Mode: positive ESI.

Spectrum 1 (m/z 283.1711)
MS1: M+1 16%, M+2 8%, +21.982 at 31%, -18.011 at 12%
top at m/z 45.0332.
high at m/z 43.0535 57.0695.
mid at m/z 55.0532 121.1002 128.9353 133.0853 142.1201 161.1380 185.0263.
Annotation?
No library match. No formula scored well. Small ions: 161.1380 C6H17N4O+, 57.0695 C4H9+, 55.0532 C4H7+, 45.0332 C2H5O+, 43.0535 C3H7+. Retention time: 27.1 min. Collision energy 20.

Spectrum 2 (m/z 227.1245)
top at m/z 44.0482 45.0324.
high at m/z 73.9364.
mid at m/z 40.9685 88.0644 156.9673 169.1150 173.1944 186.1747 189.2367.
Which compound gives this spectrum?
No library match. No formula scored well. Small ions: 45.0324 C2H5O+, 44.0482 C2H6N+. Retention time: 27.1 min. Collision energy 20.

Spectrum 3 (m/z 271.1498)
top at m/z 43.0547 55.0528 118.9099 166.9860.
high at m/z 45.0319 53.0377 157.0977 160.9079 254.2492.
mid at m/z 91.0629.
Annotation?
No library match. No formula scored well. Small ions: 55.0528 C4H7+, 45.0319 C2H5O+, 43.0547 C3H7+. Retention time: 27.1 min. Collision energy 20.

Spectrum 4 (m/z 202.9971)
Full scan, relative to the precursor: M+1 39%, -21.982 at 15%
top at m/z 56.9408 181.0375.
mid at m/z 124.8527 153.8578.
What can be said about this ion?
Reads as inorganic or metal-containing ion. Confidence 0.65. Retention time: 27.1 min. Collision energy 20.

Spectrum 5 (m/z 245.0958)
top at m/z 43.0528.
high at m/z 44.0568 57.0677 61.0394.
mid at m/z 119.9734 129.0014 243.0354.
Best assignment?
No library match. No formula scored well. Small ions: 57.0677 C4H9+, 43.0528 C3H7+. The spectrum may be mixed. Retention time: 27.1 min. Collision energy 20.

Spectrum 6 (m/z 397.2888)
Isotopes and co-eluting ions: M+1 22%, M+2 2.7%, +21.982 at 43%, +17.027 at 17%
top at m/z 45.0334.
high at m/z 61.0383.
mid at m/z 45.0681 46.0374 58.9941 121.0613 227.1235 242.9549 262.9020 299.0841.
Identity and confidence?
Tentative composition C23H41O5+. This scan alone may not settle the call. Some main peaks are unassigned, so the spectrum may be mixed. Retention time: 27.1 min. Collision energy 20.

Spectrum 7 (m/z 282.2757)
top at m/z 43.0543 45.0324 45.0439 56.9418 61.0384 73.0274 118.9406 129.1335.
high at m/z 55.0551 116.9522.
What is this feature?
Tentative composition C18H36NO+. This scan alone may not settle the call. Some main peaks are unassigned, so the spectrum may be mixed. Retention time: 27.1 min. Collision energy 20.

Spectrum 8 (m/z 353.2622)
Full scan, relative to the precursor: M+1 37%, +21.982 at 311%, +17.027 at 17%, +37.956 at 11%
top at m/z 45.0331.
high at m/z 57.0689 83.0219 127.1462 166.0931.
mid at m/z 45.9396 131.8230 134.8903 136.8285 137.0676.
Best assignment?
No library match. No formula scored well. Small ions: 127.1462 C9H19+, 83.0219 C3H3N2O+, 57.0689 C4H9+, 45.0331 C2H5O+. Retention time: 27.1 min. Collision energy 20.

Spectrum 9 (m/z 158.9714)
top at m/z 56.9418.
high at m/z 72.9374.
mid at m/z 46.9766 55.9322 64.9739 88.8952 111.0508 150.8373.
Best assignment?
Reads as inorganic or metal-containing ion. This scan alone may not settle the call. Confidence 0.77. Retention time: 27.1 min. Collision energy 20.

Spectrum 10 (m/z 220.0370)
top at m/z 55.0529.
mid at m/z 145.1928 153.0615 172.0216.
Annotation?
Reads as inorganic or metal-containing ion. This scan alone may not settle the call. Confidence 0.78. Retention time: 27.2 min. Collision energy 20.

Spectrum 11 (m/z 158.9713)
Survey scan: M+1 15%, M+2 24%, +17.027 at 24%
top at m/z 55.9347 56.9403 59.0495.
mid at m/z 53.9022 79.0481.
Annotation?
Reads as inorganic or metal-containing ion. This scan alone may not settle the call. Confidence 0.78. Retention time: 27.2 min. Collision energy 20.

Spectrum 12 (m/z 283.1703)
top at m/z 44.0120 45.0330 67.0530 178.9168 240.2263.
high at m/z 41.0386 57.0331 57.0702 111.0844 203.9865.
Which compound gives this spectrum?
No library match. No formula scored well. Small ions: 57.0702 C4H9+, 57.0331 C3H5O+, 45.0330 C2H5O+, 41.0386 C3H5+. The spectrum may be mixed. Retention time: 27.2 min. Collision energy 20.

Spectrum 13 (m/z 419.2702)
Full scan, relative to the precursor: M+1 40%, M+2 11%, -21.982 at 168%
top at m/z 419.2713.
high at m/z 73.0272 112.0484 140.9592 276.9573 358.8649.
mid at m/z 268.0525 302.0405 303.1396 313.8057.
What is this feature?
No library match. No formula scored well. Small ions: 112.0484 C4H6N3O+, 73.0272 C3H5O2+. Retention time: 27.2 min. Collision energy 20.

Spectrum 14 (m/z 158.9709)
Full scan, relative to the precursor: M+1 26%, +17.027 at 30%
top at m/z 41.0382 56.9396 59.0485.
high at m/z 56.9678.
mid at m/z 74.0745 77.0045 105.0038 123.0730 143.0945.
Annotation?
Reads as inorganic or metal-containing ion. This scan alone may not settle the call. Confidence 0.78. Retention time: 27.2 min. Collision energy 20.

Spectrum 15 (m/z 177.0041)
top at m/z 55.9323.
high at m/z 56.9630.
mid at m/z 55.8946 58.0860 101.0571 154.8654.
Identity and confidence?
Reads as inorganic or metal-containing ion. Confidence 0.65. The spectrum may be mixed. Retention time: 27.2 min. Collision energy 20.

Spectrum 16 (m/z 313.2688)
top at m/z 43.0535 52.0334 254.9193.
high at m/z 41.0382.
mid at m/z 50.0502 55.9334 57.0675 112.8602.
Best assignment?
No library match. No formula scored well. Small ions: 43.0535 C3H7+, 41.0382 C3H5+. Retention time: 27.2 min. Collision energy 20.

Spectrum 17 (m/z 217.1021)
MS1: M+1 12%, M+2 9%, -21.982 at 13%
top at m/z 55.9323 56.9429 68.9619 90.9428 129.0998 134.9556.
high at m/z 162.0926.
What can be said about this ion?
Reads as inorganic or metal-containing ion. This scan alone may not settle the call. Confidence 0.78. Retention time: 27.2 min. Collision energy 20.

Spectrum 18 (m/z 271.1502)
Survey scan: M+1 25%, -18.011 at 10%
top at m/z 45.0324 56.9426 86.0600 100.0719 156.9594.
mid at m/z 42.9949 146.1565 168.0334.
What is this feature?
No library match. No formula scored well. Small ions: 86.0600 C4H8NO+, 45.0324 C2H5O+. Retention time: 27.2 min. Collision energy 20.

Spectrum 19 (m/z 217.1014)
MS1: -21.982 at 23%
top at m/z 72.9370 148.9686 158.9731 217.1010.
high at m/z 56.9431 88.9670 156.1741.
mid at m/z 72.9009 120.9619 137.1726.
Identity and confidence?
Reads as inorganic or metal-containing ion. This scan alone may not settle the call. Confidence 0.78. Retention time: 27.2 min. Collision energy 20.

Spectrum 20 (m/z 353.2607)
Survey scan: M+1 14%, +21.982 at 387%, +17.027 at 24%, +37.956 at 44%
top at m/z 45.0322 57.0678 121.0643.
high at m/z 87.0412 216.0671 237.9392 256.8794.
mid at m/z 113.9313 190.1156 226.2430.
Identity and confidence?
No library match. No formula scored well. Small ions: 57.0678 C4H9+, 45.0322 C2H5O+. Retention time: 27.2 min. Collision energy 20.

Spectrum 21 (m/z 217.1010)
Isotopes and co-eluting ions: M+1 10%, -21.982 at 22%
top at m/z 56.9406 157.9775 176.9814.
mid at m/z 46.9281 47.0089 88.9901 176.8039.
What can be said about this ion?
Reads as inorganic or metal-containing ion. This scan alone may not settle the call. Confidence 0.78. Retention time: 27.2 min. Collision energy 20.

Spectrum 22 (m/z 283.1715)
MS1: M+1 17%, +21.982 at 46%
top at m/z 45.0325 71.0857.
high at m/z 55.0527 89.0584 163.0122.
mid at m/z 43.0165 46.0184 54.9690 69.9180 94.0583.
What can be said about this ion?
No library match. No formula scored well. Small ions: 89.0584 C4H9O2+, 71.0857 C5H11+, 55.0527 C4H7+, 45.0325 C2H5O+, 43.0165 C2H3O+. Retention time: 27.2 min. Collision energy 20.

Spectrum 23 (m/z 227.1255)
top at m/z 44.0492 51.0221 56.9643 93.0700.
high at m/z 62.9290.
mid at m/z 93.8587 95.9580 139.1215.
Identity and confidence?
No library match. No formula scored well. Small ions: 93.0700 C7H9+, 44.0492 C2H6N+. Retention time: 27.2 min. Collision energy 20.

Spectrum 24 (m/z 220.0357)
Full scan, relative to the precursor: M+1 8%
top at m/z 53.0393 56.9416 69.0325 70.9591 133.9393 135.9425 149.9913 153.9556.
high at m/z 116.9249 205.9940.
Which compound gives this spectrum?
Reads as inorganic or metal-containing ion. Confidence 0.65. Retention time: 27.2 min. Collision energy 20.

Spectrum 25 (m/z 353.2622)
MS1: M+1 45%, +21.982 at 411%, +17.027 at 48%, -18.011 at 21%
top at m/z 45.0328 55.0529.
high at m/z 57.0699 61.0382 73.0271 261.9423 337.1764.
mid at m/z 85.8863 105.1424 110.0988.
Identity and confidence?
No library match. Ranked ion formulas (unconfirmed): C21H37O4+ 0.13. Small ions: 73.0271 C3H5O2+, 57.0699 C4H9+, 55.0529 C4H7+, 45.0328 C2H5O+. Retention time: 27.2 min. Collision energy 20.

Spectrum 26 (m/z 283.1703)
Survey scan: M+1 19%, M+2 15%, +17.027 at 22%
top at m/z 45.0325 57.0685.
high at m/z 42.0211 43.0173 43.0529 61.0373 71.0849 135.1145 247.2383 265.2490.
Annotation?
Tentative composition C12H27O7+. This spectrum alone may not be enough to confirm it. Confidence 0.56. Retention time: 27.2 min. Collision energy 20.
Possible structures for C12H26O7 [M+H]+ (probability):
Hexaethylene glycol, OCCOCCOCCOCCOCCOCCO, p=0.30
something else, p=0.70
Peaks:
43.0173 C2H3O+
43.0529 C3H7+
45.0325 C2H5O+
57.0685 C4H9+
71.0849 C5H11+
135.1145 C10H15+

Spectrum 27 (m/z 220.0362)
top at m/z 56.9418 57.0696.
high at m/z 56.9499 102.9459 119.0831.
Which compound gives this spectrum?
Reads as inorganic or metal-containing ion. Confidence 0.65. Retention time: 27.2 min. Collision energy 20.

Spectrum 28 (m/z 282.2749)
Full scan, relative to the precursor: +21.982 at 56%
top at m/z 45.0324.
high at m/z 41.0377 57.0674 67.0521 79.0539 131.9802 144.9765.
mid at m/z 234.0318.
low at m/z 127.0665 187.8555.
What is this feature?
Tentative composition C18H36NO+. This scan alone may not settle the call. Confidence 0.73. Retention time: 27.2 min. Collision energy 20.
Peaks:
41.0377 C3H5+
45.0324 C2H5O+
67.0521 C5H7+
79.0539 C6H7+

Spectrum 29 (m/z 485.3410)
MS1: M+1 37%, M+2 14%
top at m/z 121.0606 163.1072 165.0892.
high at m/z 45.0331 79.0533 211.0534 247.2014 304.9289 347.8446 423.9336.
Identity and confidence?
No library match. Ranked ion formulas (unconfirmed): C25H50NaO7+ 0.14. Small ions: 45.0331 C2H5O+. Retention time: 27.2 min. Collision energy 20.

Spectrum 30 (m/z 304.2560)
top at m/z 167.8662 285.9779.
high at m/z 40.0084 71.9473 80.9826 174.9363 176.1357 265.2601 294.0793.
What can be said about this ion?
Tentative composition C18H35NNaO+. This ion alone may not settle the call. Some main peaks are unassigned, so the spectrum may be mixed. The spectrum may be mixed. Retention time: 27.2 min. Collision energy 20.

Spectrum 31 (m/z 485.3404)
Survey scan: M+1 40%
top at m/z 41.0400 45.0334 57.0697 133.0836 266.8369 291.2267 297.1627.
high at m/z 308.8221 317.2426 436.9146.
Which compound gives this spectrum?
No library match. No formula scored well. Small ions: 57.0697 C4H9+, 45.0334 C2H5O+, 41.0400 C3H5+. Retention time: 27.2 min. Collision energy 20.

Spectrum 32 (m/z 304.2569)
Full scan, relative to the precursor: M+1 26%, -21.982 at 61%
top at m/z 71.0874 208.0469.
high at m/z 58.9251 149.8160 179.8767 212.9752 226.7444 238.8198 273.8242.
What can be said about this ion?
Tentative composition C18H35NNaO+. This ion alone may not settle the call. Some main peaks are unassigned, so the spectrum may be mixed. Retention time: 27.2 min. Collision energy 20.

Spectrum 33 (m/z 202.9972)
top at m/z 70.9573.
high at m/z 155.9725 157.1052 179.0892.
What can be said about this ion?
Reads as inorganic or metal-containing ion. Confidence 0.65. Retention time: 27.2 min. Collision energy 20.

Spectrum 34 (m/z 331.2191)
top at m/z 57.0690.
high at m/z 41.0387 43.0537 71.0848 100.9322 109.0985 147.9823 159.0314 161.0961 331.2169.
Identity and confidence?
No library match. No formula scored well. Small ions: 71.0848 C5H11+, 57.0690 C4H9+, 43.0537 C3H7+, 41.0387 C3H5+. Retention time: 27.2 min. Collision energy 20.

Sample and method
Species: Homo sapiens
Acquired on: Bruker TIMS tof MS
Sample metadata: extract: FASP filtrate; material: urine; sample source: Urine; chromatography: Reversed phase; Bruker Intensity Solo 1.8 C18-2 (2.1 × 100 mm 1.8 μm 90 Å)
Title: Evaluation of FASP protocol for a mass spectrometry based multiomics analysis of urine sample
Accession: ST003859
